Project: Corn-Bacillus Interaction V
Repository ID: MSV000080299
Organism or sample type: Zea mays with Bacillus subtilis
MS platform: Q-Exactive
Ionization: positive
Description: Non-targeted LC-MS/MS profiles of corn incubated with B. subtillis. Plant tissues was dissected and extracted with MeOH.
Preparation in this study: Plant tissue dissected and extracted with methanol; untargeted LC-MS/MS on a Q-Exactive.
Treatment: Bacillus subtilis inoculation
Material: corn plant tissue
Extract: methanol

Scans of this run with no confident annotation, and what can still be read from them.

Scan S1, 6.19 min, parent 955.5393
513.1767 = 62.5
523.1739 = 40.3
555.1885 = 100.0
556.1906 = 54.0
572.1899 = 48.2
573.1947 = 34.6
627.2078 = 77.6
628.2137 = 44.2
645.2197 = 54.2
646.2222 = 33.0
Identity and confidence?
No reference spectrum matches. No formula scored well.

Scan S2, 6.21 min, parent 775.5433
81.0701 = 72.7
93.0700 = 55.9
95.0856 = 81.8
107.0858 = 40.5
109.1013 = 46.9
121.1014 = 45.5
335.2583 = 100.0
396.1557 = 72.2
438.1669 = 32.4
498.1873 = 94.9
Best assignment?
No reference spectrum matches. No formula scored well. By mass alone: 121.1014 C9H13+, 109.1013 C8H13+, 107.0858 C8H11+, 95.0856 C7H11+, 93.0700 C7H9+, 81.0701 C6H9+.

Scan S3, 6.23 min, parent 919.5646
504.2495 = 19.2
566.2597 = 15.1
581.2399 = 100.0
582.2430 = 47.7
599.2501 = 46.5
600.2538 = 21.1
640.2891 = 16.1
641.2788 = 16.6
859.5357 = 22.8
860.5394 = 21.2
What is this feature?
Best ion formula, uncertain: C55H75N4O8+. A better scan would help confirm this. (p = 0.56).
Peak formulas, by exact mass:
- m/z 504.2495 C29H34N3O5+
- m/z 566.2597 C31H38N2O8+•
- m/z 581.2399 C33H33N4O6+
- m/z 599.2501 C33H35N4O7+
- m/z 640.2891 C38H42NO8+
- m/z 859.5357 C53H71N4O6+

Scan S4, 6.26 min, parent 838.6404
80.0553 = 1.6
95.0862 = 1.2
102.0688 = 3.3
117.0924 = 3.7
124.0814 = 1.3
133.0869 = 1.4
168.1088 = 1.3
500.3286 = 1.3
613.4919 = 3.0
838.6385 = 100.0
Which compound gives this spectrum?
Best ion formula, uncertain: C46H89NNaO10+. This ion alone may not settle the call. (p = 0.83).
Peak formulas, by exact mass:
- m/z 95.0862 C7H11+
- m/z 838.6385 C46H89NNaO10+ (precursor)

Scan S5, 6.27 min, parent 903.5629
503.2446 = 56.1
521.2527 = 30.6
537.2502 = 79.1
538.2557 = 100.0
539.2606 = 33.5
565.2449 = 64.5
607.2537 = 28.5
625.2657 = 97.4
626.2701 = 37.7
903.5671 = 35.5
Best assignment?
Tentatively C=Cc1c(C)c2cc3nc(c4c5nc(cc6[nH]c(cc1[nH]2)c(C)c6CC)C(C)=C5C(=O)OC4(O)C(=O)OC)C(CCC(=O)OCC=C(C)CCCC(C)CCCC(C)CCCC(C)C)C3C or a related isomer (C55H74N4O7, [M+H]+). (p = 0.58).
Peak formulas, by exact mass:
- m/z 537.2502 C32H33N4O4+
- m/z 565.2449 C33H33N4O5+
- m/z 607.2537 C35H35N4O6+
- m/z 625.2657 C35H37N4O7+
- m/z 903.5671 C55H75N4O7+ (precursor)
Structure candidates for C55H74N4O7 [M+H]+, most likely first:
- C=Cc1c(C)c2cc3nc(c4c5nc(cc6[nH]c(cc1[nH]2)c(C)c6CC)C(C)=C5C(=O)OC4(O)C(=O)OC)C(CCC(=O)OCC=C(C)CCCC(C)CCCC(C)CCCC(C)C)C3C (0.58)
- other (0.42)

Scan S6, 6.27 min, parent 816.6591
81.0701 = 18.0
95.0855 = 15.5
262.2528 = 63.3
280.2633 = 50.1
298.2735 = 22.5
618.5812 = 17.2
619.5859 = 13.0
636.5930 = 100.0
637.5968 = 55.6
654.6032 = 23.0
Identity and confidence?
C46H90NO10+; most likely C46H89NO10 as [M+H]+. No structure assigned. (p = 0.85).
Peak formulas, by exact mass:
- m/z 81.0701 C6H9+
- m/z 95.0855 C7H11+
- m/z 262.2528 C18H32N+
- m/z 280.2633 C18H34NO+
- m/z 298.2735 C18H36NO2+
- m/z 618.5812 C40H76NO3+
- m/z 636.5930 C40H78NO4+
- m/z 654.6032 C40H80NO5+

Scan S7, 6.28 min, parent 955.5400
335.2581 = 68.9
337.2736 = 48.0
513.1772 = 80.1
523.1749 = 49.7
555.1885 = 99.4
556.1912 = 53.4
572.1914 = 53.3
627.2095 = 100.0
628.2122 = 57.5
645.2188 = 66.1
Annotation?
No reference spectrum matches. No formula scored well.

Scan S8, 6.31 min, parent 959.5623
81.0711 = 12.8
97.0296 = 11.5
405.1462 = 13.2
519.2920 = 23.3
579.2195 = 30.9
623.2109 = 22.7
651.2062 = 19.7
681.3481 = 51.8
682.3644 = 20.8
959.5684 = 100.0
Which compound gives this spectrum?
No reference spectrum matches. No formula scored well.

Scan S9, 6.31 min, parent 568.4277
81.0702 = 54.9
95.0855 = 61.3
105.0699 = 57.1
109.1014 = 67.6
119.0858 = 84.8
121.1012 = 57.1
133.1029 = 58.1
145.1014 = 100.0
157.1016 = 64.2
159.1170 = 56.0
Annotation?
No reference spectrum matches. No formula scored well. By mass alone: 159.1170 C12H15+, 157.1016 C12H13+, 145.1014 C11H13+, 121.1012 C9H13+, 119.0858 C9H11+, 109.1014 C8H13+, 105.0699 C8H9+, 95.0855 C7H11+, 81.0702 C6H9+.

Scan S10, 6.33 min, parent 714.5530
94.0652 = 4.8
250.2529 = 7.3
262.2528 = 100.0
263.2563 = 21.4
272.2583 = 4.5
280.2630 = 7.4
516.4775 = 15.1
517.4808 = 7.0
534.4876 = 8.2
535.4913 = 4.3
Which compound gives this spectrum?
A weak lead: HexCer 34:2;O3, C40H75NO9, [M+H]+. (p = 0.52).
Peak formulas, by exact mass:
- m/z 94.0652 C6H8N+
- m/z 250.2529 C17H32N+
- m/z 262.2528 C18H32N+
- m/z 272.2583 C16H34NO2+
- m/z 280.2630 C18H34NO+
- m/z 516.4775 C34H62NO2+
- m/z 534.4876 C34H64NO3+

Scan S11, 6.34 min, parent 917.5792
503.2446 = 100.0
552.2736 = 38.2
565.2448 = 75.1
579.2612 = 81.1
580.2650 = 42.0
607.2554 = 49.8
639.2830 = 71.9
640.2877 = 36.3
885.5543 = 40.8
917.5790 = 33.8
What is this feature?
Best ion formula, uncertain: C56H77N4O7+. (p = 0.54).
Peak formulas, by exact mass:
- m/z 565.2448 C33H33N4O5+
- m/z 579.2612 C34H35N4O5+
- m/z 580.2650 C34H36N4O5+•
- m/z 607.2554 C35H35N4O6+
- m/z 639.2830 C36H39N4O7+
- m/z 640.2877 C36H40N4O7+•
- m/z 885.5543 C55H73N4O6+
- m/z 917.5790 C56H77N4O7+ (precursor)
Structure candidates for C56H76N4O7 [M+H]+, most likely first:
- C=Cc1c(C)c2cc3nc(c4c5nc(cc6[nH]c(cc1[nH]2)c(C)c6CC)C(C)=C5C(=O)OC4(OC)C(=O)OC)C(CCC(=O)OCC=C(C)CCCC(C)CCCC(C)CCCC(C)C)C3C (0.26)
- C=Cc1c2[nH]c(c1C)C=C1N=C(C(=C(O)C(=O)OC)C3=NC(=CC4=NC(=C2)C(C)=C4CC)C(C)=C3C(=O)OC)C(CCC(=O)OCC=C(C)CCCC(C)CCCC(C)CCCC(C)C)C1C (0.04)
- other (0.70)

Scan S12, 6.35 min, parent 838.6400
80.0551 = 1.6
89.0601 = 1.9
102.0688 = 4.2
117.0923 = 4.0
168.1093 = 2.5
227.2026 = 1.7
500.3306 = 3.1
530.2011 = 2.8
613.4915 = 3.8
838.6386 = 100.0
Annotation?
Best ion formula, uncertain: C46H89NNaO10+. This ion alone may not settle the call.

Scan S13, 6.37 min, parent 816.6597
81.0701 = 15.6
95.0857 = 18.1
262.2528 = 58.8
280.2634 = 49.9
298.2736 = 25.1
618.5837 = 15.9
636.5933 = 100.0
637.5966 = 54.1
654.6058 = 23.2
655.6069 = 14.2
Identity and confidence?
C46H90NO10+; most likely C46H89NO10 as [M+H]+. No structure assigned. (p = 0.85).
Peak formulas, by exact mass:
- m/z 81.0701 C6H9+
- m/z 95.0857 C7H11+
- m/z 262.2528 C18H32N+
- m/z 280.2634 C18H34NO+
- m/z 298.2736 C18H36NO2+
- m/z 618.5837 C40H76NO3+
- m/z 636.5933 C40H78NO4+
- m/z 654.6058 C40H80NO5+
- m/z 655.6069 C44H79O3+

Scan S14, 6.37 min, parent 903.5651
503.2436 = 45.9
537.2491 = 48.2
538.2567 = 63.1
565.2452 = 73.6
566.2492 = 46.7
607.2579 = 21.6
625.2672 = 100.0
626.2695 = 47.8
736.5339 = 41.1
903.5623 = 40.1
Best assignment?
Best ion formula, uncertain: C55H75N4O7+. A better scan would help confirm this. (p = 0.72).
Peak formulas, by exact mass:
- m/z 537.2491 C32H33N4O4+
- m/z 565.2452 C33H33N4O5+
- m/z 566.2492 C33H34N4O5+•
- m/z 607.2579 C35H35N4O6+
- m/z 625.2672 C35H37N4O7+
- m/z 903.5623 C55H75N4O7+ (precursor)

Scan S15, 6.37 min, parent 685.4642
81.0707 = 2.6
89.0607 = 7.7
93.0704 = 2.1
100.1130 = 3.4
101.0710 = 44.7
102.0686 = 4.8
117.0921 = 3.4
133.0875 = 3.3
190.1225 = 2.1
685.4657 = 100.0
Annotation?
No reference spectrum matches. No formula scored well. By mass alone: 117.0921 C6H13O2+, 101.0710 C4H9N2O+, 100.1130 C6H14N+, 89.0607 C4H9O2+, 81.0707 C6H9+.
